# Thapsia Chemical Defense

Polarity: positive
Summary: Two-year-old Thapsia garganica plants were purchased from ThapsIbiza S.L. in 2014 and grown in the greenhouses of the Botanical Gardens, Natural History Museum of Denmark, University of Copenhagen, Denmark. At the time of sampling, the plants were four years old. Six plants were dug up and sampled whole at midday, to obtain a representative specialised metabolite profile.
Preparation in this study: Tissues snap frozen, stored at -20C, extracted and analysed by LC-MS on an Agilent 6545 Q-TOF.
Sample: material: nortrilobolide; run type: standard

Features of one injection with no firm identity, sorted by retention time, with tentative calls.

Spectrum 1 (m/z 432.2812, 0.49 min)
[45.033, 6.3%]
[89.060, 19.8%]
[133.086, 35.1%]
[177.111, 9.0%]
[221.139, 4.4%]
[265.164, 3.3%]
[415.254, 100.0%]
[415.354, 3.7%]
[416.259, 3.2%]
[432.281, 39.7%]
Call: Likely Nonaethylene glycol, OCCOCCOCCOCCOCCOCCOCCOCCOCCO or a close isomer (C18H38O10, [M+NH4]+). Likely class: Organooxygen compounds.
Peaks:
- 432.281 = C18H42NO10+ precursor
- 415.254 = C18H39O10+ (NH3 lost)
- 221.139 = C10H21O5+
- 177.111 = C8H17O4+
- 133.086 = C6H13O3+
- 89.060 = C4H9O2+
- 45.033 = C2H5O+
Ranked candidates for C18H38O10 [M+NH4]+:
- Nonaethylene glycol, OCCOCCOCCOCCOCCOCCOCCOCCOCCO: 43%
- not listed: 57%

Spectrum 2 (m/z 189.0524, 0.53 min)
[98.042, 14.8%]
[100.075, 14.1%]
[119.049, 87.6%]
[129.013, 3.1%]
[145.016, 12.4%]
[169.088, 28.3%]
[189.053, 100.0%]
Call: Tentative composition C6H14KO4+. Another ion of the same compound would help confirm this. Much of the strong signal is not assigned to this ion.

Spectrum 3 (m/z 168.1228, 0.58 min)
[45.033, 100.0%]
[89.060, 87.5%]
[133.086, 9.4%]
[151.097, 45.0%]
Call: [M+NH4]+ of C6H14O4, probably Triethylene glycol, OCCOCCOCCO. Likely class: Organooxygen compounds.
Peaks:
- 151.097 = C6H15O4+ (NH3 lost)
- 133.086 = C6H13O3+ (H2O + NH3 lost)
- 89.060 = C4H9O2+ from *CCOCCO
- 45.033 = C2H5O+
Ranked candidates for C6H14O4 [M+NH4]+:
- Triethylene glycol, OCCOCCOCCO: 79%
- not listed: 21%

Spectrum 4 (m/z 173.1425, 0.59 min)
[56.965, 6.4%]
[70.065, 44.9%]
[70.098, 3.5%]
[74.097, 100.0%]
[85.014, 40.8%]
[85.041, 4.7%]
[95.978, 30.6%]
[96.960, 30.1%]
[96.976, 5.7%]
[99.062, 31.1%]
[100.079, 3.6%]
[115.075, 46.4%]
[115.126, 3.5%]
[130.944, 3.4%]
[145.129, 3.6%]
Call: Unassigned.

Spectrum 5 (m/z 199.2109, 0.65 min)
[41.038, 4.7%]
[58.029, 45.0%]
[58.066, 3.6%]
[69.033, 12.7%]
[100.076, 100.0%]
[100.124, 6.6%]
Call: Unassigned.

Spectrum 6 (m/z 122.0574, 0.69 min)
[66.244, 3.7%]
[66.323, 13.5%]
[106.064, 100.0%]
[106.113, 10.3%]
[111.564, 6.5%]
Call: Tentative composition C5H9NNaO+. Another ion of the same compound would help confirm this. Much of the strong signal is not assigned to this ion.

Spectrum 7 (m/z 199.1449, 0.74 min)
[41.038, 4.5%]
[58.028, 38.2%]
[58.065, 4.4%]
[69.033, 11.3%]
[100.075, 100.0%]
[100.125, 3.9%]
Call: Possibly a dimer of the ion at 100.075. Tentative formulas, best first: C10H19N2O2+ 0.82. Under C10H19N2O2+: peaks explained: 100.075 C5H10NO+, 69.033 C4H5O+, 58.065 C3H8N+, 58.028 C2H4NO+, 41.038 C3H5+.

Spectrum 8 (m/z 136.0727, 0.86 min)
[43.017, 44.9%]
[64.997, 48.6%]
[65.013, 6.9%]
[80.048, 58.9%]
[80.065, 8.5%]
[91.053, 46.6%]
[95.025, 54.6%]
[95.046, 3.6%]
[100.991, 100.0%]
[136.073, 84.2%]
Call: Composition C6H11NNaO+; not identified further. Another ion of the same compound would help confirm this.

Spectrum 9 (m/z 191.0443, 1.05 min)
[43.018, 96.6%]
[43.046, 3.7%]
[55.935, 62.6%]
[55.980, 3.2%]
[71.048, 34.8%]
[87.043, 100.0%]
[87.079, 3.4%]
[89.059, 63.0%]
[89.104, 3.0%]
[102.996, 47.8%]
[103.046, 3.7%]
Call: Low-mass fragments fit 89.059 C4H9O2+, 43.018 C2H3O+.

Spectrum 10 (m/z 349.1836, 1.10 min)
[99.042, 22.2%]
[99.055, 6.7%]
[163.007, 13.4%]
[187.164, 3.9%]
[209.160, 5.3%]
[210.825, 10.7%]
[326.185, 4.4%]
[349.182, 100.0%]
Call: Composition C14H30NaO8+; not identified further. Another ion of the same compound would help confirm this.

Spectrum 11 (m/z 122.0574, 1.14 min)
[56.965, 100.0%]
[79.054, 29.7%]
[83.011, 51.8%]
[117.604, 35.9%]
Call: Tentative composition C5H9NNaO+. Much of the strong signal is not assigned to this ion.

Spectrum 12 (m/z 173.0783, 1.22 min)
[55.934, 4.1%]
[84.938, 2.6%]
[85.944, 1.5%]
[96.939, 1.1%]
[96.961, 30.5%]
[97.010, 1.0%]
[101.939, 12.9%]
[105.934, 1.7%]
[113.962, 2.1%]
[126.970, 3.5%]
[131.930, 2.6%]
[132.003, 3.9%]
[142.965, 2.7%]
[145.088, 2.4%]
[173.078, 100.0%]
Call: Reads as inorganic or metal-containing ion.

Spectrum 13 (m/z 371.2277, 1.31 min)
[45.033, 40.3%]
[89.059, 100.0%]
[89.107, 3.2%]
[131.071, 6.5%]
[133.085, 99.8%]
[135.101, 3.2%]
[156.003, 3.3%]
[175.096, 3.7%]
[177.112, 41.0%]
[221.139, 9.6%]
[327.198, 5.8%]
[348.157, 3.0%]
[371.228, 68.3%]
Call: [M+H]+ of C16H34O9, probably Octaethylene glycol, OCCOCCOCCOCCOCCOCCOCCOCCO. Likely class: Organooxygen compounds.
Peaks:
- 371.228 = C16H35O9+ precursor
- 221.139 = C10H21O5+ from *CCOCCOCCOCCOCCO
- 177.112 = C8H17O4+ from *CCOCCOCCOCCO
- 133.085 = C6H13O3+ from *CCOCCOCCO
- 131.071 = C6H11O3+
- 89.059 = C4H9O2+ from *CCOCCO
- 45.033 = C2H5O+
Ranked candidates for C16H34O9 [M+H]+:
- Octaethylene glycol, OCCOCCOCCOCCOCCOCCOCCOCCO: 89%
- not listed: 11%

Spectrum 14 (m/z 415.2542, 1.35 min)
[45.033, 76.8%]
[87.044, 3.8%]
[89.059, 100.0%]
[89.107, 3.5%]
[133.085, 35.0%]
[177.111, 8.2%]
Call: Tentative composition C18H39O10+. Likely class: Organooxygen compounds.
Peaks:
- 177.111 = C8H17O4+
- 133.085 = C6H13O3+
- 89.059 = C4H9O2+
- 45.033 = C2H5O+

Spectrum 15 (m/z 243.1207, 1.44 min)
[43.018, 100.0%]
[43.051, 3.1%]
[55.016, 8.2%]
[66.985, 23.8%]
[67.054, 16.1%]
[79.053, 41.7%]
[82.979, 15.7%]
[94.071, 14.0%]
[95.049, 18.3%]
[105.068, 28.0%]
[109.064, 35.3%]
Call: Tentative composition C10H20NaO5+. Another ion of the same compound would help confirm this.
Peaks:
- 109.064 = C7H9O+
- 95.049 = C6H7O+
- 79.053 = C6H7+
- 67.054 = C5H7+
- 55.016 = CH4NaO+
- 43.018 = C2H3O+

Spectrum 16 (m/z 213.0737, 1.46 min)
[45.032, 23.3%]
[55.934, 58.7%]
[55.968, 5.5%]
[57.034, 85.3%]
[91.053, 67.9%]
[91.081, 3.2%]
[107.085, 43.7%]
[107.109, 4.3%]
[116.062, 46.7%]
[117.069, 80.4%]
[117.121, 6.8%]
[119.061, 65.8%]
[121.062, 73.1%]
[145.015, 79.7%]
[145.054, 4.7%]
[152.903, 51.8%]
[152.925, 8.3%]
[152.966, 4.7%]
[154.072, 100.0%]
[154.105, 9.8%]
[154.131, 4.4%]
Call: Low-mass fragments fit 57.034 C3H5O+.

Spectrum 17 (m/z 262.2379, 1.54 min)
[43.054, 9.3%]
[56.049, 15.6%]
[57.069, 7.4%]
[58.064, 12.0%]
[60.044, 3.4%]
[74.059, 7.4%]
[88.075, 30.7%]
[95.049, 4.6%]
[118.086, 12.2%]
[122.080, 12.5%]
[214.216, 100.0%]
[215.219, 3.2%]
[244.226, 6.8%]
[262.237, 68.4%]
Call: [M+H]+ of C14H31NO3; a weak lead is N,N-bis(2-hydroxyethyl)decan-1-amine oxide, CCCCCCCCCC[N+]([O-])(CCO)CCO or something close to it.
Peaks:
- 262.237 = C14H32NO3+ precursor
- 244.226 = C14H30NO2+ (H2O lost)
- 214.216 = C13H28NO+ (CH4O2 lost)
- 122.080 = C4H12NO3+
- 118.086 = C5H12NO2+
- 95.049 = C6H7O+
- 88.075 = C4H10NO+
- 74.059 = C3H8NO+
- 58.064 = C3H8N+
- 57.069 = C4H9+
- 56.049 = C3H6N+
- 43.054 = C3H7+
Ranked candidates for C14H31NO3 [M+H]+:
- N,N-bis(2-hydroxyethyl)decan-1-amine oxide, CCCCCCCCCC[N+]([O-])(CCO)CCO: 62%
- not listed: 38%

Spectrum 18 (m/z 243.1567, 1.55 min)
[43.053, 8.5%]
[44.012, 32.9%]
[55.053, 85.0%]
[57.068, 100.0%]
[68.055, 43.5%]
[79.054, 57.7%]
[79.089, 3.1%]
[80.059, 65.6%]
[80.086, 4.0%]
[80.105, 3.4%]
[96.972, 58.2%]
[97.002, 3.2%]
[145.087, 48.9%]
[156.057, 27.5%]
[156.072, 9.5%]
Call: Low-mass fragments fit 55.053 C4H7+.

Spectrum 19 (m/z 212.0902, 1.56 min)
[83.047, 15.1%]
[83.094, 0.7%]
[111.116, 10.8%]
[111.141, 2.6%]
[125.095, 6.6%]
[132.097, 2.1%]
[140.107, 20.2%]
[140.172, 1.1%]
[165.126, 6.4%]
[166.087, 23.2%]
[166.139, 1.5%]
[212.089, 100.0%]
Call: Mass differences fit C5H7NO3 to 83.047.
